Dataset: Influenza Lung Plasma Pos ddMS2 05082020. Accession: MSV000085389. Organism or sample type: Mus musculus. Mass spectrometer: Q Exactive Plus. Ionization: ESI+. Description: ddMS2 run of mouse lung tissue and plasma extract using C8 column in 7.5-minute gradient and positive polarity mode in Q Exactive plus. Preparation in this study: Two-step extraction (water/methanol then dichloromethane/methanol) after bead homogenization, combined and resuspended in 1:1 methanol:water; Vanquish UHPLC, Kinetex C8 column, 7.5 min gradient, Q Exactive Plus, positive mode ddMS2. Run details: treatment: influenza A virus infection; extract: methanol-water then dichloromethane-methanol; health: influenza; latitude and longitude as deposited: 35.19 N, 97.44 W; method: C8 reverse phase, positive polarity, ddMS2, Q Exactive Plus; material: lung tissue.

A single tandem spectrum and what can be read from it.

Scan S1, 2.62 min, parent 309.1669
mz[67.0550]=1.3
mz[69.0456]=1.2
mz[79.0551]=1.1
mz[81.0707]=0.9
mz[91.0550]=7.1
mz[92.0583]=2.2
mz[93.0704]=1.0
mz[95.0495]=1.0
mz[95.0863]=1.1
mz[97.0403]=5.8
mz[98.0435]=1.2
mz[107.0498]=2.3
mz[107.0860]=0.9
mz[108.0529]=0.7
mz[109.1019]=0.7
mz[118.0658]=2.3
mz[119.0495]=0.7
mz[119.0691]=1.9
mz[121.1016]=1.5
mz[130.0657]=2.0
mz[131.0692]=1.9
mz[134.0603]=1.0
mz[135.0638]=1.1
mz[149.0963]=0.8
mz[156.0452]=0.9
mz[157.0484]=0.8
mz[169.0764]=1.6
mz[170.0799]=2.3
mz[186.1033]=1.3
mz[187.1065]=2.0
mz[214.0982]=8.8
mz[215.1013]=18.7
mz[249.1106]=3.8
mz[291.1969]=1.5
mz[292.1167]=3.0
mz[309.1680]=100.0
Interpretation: Best ion formula, uncertain: C15H26NaO5+. The call may need more than this one scan.
